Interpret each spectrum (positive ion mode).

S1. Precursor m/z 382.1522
{"peaks": [[105.074, 2], [134.047, 5, "C5H4N5+"], [182.051, 100, "C6H8N5S+"], [183.054, 3], [184.045, 5], [185.135, 2], [194.051, 22, "C7H8N5S+"], [250.110, 20]]}
Interpretation: [M+H]+ of C16H23N5O4S, probably CSc1nc(NCC=C(C)C)c2ncn(C3OC(CO)C(O)C3O)c2n1. Class: Purine nucleosides. Confidence 0.75. RT = 4.8 min.
Candidates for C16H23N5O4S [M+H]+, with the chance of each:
- CSc1nc(NCC=C(C)C)c2ncn(C3OC(CO)C(O)C3O)c2n1, p=75%
- not listed, p=25%

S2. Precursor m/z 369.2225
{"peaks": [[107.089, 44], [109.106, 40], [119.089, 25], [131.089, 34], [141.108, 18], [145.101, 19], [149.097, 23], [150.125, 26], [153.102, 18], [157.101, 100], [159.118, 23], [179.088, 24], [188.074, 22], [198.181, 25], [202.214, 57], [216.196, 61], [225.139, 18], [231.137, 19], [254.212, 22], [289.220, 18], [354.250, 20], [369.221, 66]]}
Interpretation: Small ions: 159.118 C12H15+, 157.101 C12H13+, 149.097 C10H13O+, 145.101 C11H13+. RT = 4.8 min

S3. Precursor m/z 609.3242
{"peaks": [[120.082, 3], [180.103, 100, "C10H14NO2+"], [181.106, 14], [182.084, 3], [303.170, 24, "C17H23N2O3+"], [304.169, 3], [358.184, 6]]}
Interpretation: Ion C33H45N4O7+, likely [M+H]+ of C33H44N4O7; structure open. Class: Tetrapyrroles and derivatives. Confidence 0.83. RT = 4.8 min.
Candidates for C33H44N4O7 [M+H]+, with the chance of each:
- CCC1=C(C)C(Cc2[nH]c(Cc3[nH]c(CC4NC(=O)C(C)=C4CCO)c(C)c3CCC(=O)O)c(CCC(=O)O)c2C)NC1=O, p=30%
- CC=C1C(=O)NC(Cc2[nH]c(Cc3[nH]c(=CC4NC(=O)C(C)C4CC)c(=CO)c3CCC(=O)O)c(CCC(=O)O)c2C)C1C, p=4%
- CCC1C(=O)NC(Cc2[nH]c(Cc3[nH]c(C=C4NC(=O)C(C)C4CC)c(C)c3CCC(=O)O)c(CCC(=O)O)c2C)C1=CO, p=4%
- not listed, p=62%

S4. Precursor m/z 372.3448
{"peaks": [[91.054, 3, "C7H7+"], [107.091, 4], [133.102, 5, "C10H13+"], [135.119, 3], [143.086, 3], [145.105, 8], [147.117, 5, "C11H15+"], [157.100, 3], [159.119, 9], [161.134, 5, "C12H17+"], [169.104, 3], [183.115, 3], [184.206, 7, "C12H26N+"], [185.210, 3], [195.120, 4], [198.186, 5, "C12H24NO+"], [199.148, 3], [202.218, 15, "C12H28NO+"], [214.180, 3, "C12H24NO2+"], [216.196, 28, "C12H26NO2+"], [355.262, 3], [372.345, 100, "C22H46NO3+ (precursor)"]]}
Interpretation: Ion C22H46NO3+, likely [M]+ of C22H46NO3; structure open. Confidence 0.74. RT = 4.7 min.
Candidates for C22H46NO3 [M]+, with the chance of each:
- C[N+](C)(CCCCCCCCCCO)CCCCCCCCCC(=O)O (in silico), p=15%
- not listed, p=85%

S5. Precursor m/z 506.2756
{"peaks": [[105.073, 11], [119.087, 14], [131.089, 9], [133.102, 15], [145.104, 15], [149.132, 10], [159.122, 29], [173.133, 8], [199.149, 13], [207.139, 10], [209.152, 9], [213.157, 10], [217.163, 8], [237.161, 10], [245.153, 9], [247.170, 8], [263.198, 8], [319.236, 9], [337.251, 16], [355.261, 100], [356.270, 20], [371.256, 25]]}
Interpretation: Best ion formula, uncertain: C24H44NO8S+. RT = 4.8 min

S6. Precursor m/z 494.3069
{"peaks": [[120.083, 9], [131.089, 9], [134.063, 9], [135.119, 13], [146.063, 15], [149.099, 10], [156.078, 9], [166.088, 27], [177.052, 9], [180.104, 100, "C10H14NO2+"], [190.052, 16], [197.098, 9], [198.092, 9, "C13H12NO+"], [203.068, 13], [204.066, 49, "C11H10NO3+"], [230.154, 9, "C15H20NO+"], [287.168, 11], [312.195, 40, "C17H28O5+•"], [313.171, 12], [313.197, 9], [330.203, 10], [369.141, 34]]}
Interpretation: Best ion formula, uncertain: C27H44NO7+. The call may need more than this one scan. Confidence 0.68. RT = 4.7 min

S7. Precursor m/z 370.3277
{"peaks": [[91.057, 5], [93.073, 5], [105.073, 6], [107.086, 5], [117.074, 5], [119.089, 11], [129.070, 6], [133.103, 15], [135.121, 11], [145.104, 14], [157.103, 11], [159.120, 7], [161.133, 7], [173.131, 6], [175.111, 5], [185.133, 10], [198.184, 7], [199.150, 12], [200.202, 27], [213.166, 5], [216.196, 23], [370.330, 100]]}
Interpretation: Best ion formula, uncertain: C22H44NO3+. This scan alone may not settle the call. RT = 4.9 min

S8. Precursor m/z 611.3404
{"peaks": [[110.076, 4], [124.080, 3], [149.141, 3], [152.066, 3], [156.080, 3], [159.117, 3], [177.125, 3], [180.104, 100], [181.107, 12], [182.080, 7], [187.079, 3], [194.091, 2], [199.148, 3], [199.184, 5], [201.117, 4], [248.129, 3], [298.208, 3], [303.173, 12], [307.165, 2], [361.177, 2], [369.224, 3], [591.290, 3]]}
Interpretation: Ion C33H47N4O7+, likely [M+H]+ of C33H46N4O7; structure open. RT = 4.8 min

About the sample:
Organism or sample type: Mus musculus
MS platform: maXis 4G
Treatment: taurocholic acid gavage
Extract: methanol-water (7:3)
Material: caecum
Project: Bile acids gavage experiment
